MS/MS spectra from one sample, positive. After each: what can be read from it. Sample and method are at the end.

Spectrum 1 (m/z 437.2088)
86.0962|0.03
110.0710|0.04 C5H8N3+
119.0493|0.03
126.0940|0.04
136.0769|0.25 C8H10NO+
154.0860|0.04
156.0763|0.05 C6H10N3O2+
201.1266|0.05 C14H17O+
203.1049|1.00
204.1071|0.10
207.1163|0.15 C16H15+
208.1222|0.03
235.1102|0.07 C17H15O+
419.2092|0.03
Annotation?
Ion C20H29N4O7+, likely [M+H]+ of C20H28N4O7; structure open. tR 0.6 min.
Chance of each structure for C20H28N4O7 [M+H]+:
  CC(NC(=O)C(N)Cc1ccc(O)cc1)C(=O)N1CCCC1C(=O)NC(CO)C(=O)O (in silico) (14%)
  CC(N)C(=O)NC(Cc1ccc(O)cc1)C(=O)N1CCCC1C(=O)NC(CO)C(=O)O (in silico) (3%)
  none of these (83%)

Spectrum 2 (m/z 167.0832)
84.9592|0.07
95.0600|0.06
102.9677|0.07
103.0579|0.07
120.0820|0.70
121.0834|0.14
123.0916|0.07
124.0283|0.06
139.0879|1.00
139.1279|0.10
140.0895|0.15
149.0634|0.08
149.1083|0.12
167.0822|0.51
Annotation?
Composition C8H11N2O2+; not identified further. tR 0.7 min.

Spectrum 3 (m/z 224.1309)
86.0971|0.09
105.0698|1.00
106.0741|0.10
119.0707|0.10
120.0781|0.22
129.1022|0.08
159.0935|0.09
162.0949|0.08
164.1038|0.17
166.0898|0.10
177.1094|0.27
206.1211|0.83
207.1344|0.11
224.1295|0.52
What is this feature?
Mass differences fit H2O to 206.1211. Fragments with one fitting formula: 86.0971 C5H12N+. Formula candidates: C9H22NO3S+ 0.47. tR 0.7 min.

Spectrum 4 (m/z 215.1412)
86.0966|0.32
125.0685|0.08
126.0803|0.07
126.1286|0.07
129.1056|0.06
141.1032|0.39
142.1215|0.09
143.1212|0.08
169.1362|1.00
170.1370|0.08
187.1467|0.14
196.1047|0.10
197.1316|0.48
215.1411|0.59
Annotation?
Mass differences fit H2O to 197.1316, CO to 187.1467, CH2O2 to 169.1362. Fragments with one fitting formula: 141.1032 C7H13N2O+, 126.1286 C8H16N+, 86.0966 C5H12N+. Commonly read as 86.0966 (leucine or isoleucine immonium), though other structures fit. tR 0.7 min.

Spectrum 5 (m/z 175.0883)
118.0657|0.86 C8H8N+ loss of C2H3NO
130.0648|1.00 C9H8N+ loss of CH3NO
131.0696|0.09
136.0899|0.10
140.0512|0.08
144.0285|0.09
156.0725|0.08
157.0762|0.69 C10H9N2+ loss of H2O
158.0565|0.21
158.0801|0.15
159.0892|0.10
161.0627|0.09
172.0684|0.20
175.0876|0.44 C10H11N2O+ (precursor)
Best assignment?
Best ion formula, uncertain: C10H11N2O+. tR 0.7 min.

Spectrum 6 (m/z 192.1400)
79.0537|0.06 C6H7+ loss of C6H11NO
91.0552|0.04
103.0541|0.04 C8H7+ loss of C4H11NO
105.0705|1.00 C8H9+ loss of C4H9NO
106.0726|0.04
107.0502|0.02
122.0844|0.07
135.0950|0.02
139.0892|0.03
147.0933|0.02
174.1289|0.05 C12H16N+ loss of H2O
177.0562|0.09
177.1391|0.19
192.1396|0.76 C12H18NO+ (precursor)
Which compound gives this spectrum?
Best ion formula, uncertain: C12H18NO+. tR 1.3 min.

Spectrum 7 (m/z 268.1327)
84.0822|0.11 C5H10N+ loss of C12H8O2
85.0643|0.06 C5H9O+ loss of C12H9NO
86.0947|0.09 C5H12N+ loss of C12H6O2
93.0450|0.06
95.0581|0.07
110.0709|1.00
112.0776|0.14
117.0618|0.07
120.0770|0.11
144.0820|0.85 C10H10N+ loss of C7H8O2
156.0782|0.51
157.0815|0.12
222.1267|0.36 C16H16N+ loss of CH2O2
268.1308|0.87 C17H18NO2+ (precursor)
Identity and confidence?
Best ion formula, uncertain: C17H18NO2+. tR 1.4 min.
Chance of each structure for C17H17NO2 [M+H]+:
  memotine, COc1ccc(OCC2=NCCc3ccccc32)cc1 (47%)
  none of these (53%)

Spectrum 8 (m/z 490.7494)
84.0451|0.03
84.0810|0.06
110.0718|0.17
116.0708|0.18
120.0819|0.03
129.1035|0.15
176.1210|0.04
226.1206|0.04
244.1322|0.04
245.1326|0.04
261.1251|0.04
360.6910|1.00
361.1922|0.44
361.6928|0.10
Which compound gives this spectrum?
Fragments with one fitting formula: 129.1035 C6H13N2O+, 116.0708 C5H10NO2+, 84.0810 C5H10N+. tR 1.4 min.

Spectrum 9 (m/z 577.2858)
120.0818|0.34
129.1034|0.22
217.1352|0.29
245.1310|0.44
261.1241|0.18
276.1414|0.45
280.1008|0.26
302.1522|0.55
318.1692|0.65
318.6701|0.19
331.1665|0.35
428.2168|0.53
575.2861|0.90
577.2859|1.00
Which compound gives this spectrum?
Best ion formula, uncertain: C27H39N6O8+. What was isolated is the M+2 isotope of that ion. tR 1.7 min.

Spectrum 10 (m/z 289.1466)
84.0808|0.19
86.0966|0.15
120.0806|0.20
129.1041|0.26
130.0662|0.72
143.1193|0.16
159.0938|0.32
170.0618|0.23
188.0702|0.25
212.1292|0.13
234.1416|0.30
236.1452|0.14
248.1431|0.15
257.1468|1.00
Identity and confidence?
Fragments with one fitting formula: 86.0966 C5H12N+, 84.0808 C5H10N+. Commonly read as 84.0808 (lysine or pipecolate immonium), though other structures fit. tR 1.7 min.

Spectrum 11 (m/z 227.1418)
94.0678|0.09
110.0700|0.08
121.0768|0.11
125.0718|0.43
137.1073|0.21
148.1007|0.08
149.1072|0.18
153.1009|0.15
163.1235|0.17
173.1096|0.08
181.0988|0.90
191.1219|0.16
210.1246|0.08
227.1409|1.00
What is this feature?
Best ion formula, uncertain: C16H19O+. Possibly formed in the source. Much of the strong signal is not assigned to this ion. tR 1.8 min.

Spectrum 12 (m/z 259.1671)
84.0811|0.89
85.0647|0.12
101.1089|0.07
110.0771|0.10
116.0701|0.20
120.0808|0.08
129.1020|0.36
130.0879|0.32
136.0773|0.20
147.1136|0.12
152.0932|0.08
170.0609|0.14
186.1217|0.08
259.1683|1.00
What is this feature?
Fragments with one fitting formula: 116.0701 C5H10NO2+, 84.0811 C5H10N+. Commonly read as 84.0811 (lysine or pipecolate immonium), though other structures fit. tR 1.9 min.

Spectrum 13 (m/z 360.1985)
86.0965|0.23 C5H12N+
104.0525|0.22 C4H10NS+
110.0720|0.12 C5H8N3+
116.0713|0.14 C5H10NO2+
120.0819|0.15 C8H10N+
200.1417|0.22 C14H18N+ loss of C2H12N2O4S
201.1081|0.11
217.1353|0.26
229.1037|0.08 C15H17S+ loss of CH13N3O4
229.1572|1.00
230.1611|0.08
245.1308|0.16 C11H21N2O2S+ loss of C5H9NO2
263.1414|0.08 C11H23N2O3S+ loss of C5H7NO
360.1989|0.29
Identity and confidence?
Ion C16H30N3O4S+, likely [M+H]+ of C16H29N3O4S; structure open. tR 2.4 min.
Chance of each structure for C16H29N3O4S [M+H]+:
  Met-Pro-Ile, CCC(C)C(NC(=O)C1CCCN1C(=O)C(N)CCSC)C(=O)O (26%)
  Met-Pro-Leu, CSCCC(N)C(=O)N1CCCC1C(=O)NC(CC(C)C)C(=O)O (21%)
  none of these (53%)

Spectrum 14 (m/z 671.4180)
120.0819|0.10 C8H10N+
126.0549|0.03
171.1510|0.03
217.1350|0.15 C13H17N2O+
245.1297|0.07
263.1418|0.04
279.1727|0.09 C20H23O+
296.1994|0.03
360.1965|0.03
376.2258|0.07
473.2801|1.00
474.2834|0.25
475.2846|0.03
671.4180|0.05 C35H55N6O7+ (precursor)
Identity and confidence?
[M+H]+ of C35H54N6O7; a weak lead is CC(C)CC(NC(=O)C(Cc1ccccc1)NC(=O)C1CCCN1C(=O)C1CCCN1C(=O)C(NC(=O)C(N)C(C)C)C(C)C)C(=O)O or something close to it. tR 2.8 min.
Chance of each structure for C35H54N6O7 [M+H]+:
  CC(C)CC(NC(=O)C(Cc1ccccc1)NC(=O)C1CCCN1C(=O)C1CCCN1C(=O)C(NC(=O)C(N)C(C)C)C(C)C)C(=O)O (58%)
  CCC(C)C(NC(=O)C(Cc1ccccc1)NC(=O)C1CCCN1C(=O)C1CCCN1C(=O)C(NC(=O)C(N)C(C)C)C(C)C)C(=O)O (in silico) (5%)
  none of these (37%)

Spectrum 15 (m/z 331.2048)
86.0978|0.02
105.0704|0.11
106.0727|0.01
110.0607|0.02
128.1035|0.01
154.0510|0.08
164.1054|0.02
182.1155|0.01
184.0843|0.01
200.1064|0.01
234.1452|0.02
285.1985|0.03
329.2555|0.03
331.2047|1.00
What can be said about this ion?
Mass differences fit CH2O2 to 285.1985. Fragments with one fitting formula: 105.0704 C8H9+, 86.0978 C5H12N+. Commonly read as 86.0978 (leucine or isoleucine immonium), though other structures fit. tR 3.1 min.

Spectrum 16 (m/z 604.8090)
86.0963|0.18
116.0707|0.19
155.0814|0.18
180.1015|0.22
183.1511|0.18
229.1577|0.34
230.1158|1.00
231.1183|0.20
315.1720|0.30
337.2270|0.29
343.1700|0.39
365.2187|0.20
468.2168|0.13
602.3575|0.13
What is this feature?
Fragments with one fitting formula: 116.0707 C5H10NO2+, 86.0963 C5H12N+. Commonly read as 86.0963 (leucine or isoleucine immonium), though other structures fit. tR 3.1 min.

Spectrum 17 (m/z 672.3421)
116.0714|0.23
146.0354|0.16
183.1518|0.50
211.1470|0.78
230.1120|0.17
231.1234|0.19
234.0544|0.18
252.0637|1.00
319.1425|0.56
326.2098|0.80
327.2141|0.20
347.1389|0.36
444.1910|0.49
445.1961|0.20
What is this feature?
Fragments with one fitting formula: 116.0714 C5H10NO2+. tR 3.1 min.

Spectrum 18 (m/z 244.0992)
91.0549|0.22 C7H7+ loss of C7H7NO3
95.0863|0.17
103.0532|0.21 C8H7+ loss of C6H7NO3
120.0805|0.58 C8H10N+ loss of C6H4O3
141.0785|0.14
152.0635|0.19
153.0663|0.24
170.0979|0.47
198.0929|1.00 C13H12NO+ loss of CH2O2
209.1594|0.19
216.1022|0.96 C13H14NO2+ loss of CO
223.1140|0.16
226.1854|0.21
226.2062|0.21
What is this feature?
Ion C14H14NO3+, likely [M+H]+ of C14H13NO3; structure open. This scan alone may not settle the call. tR 3.1 min.

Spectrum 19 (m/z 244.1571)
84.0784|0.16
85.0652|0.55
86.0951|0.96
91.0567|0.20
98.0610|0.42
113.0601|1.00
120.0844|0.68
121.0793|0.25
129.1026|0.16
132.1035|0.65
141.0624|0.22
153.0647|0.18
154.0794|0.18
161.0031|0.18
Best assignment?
Composition C12H22NO4+; not identified further. This scan alone may not settle the call. Much of the strong signal is not assigned to this ion. tR 3.5 min.

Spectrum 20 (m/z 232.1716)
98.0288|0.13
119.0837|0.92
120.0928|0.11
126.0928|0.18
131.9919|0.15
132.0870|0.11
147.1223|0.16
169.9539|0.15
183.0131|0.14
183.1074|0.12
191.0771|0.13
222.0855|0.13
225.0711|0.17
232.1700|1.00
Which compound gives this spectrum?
Best ion formula, uncertain: C15H22NO+. This scan alone may not settle the call. tR 3.7 min.

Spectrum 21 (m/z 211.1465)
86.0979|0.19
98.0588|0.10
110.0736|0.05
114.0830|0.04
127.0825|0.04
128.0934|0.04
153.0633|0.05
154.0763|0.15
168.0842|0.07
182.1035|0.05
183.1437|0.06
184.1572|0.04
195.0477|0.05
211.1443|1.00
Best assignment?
Composition C11H19N2O2+; not identified further. This scan alone may not settle the call. tR 6.4 min.

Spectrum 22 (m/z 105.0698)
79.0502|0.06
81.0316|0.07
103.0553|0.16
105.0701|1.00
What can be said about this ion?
Composition C8H9+; not identified further. This scan alone may not settle the call. tR 7.0 min.

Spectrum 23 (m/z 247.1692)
80.9467|0.04
83.0596|0.08 C4H7N2+ loss of C8H12N4
124.0315|0.08
124.0877|1.00 C6H10N3+ loss of C6H9N3
125.0898|0.09
148.0870|0.13 C8H10N3+ loss of C4H9N3
160.1158|0.06
161.0213|0.07
166.1125|0.09
181.9779|0.06
189.1451|0.05
190.8998|0.06
206.1375|0.13 C10H16N5+ loss of C2H3N
230.1391|0.05 C12H16N5+ loss of NH3
Identity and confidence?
Best ion formula, uncertain: C12H19N6+. This scan alone may not settle the call. tR 9.9 min.

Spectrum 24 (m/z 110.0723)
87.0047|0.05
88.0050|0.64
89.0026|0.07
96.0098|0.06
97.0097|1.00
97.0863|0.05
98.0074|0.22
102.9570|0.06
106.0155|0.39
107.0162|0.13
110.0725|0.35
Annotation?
Composition C5H8N3+; not identified further. This scan alone may not settle the call. Much of the strong signal is not assigned to this ion. tR 10.0 min.

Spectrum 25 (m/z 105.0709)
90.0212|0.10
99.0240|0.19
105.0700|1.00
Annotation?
Best ion formula, uncertain: C8H9+. This scan alone may not settle the call. tR 10.2 min.

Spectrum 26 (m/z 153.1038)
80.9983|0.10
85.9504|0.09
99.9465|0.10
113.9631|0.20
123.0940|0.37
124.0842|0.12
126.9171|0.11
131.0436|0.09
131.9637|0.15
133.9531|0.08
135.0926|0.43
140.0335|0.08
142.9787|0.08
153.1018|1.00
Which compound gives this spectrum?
Best ion formula, uncertain: C8H13N2O+. This scan alone may not settle the call. tR 10.4 min.

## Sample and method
Organism: Enterococcus faecium
Acquired on: maXis 4G
Extract: solid-phase extraction, methanol eluate
Medium: tryptic soy broth
Material: culture supernatant
Project: AMG Bloom Attack
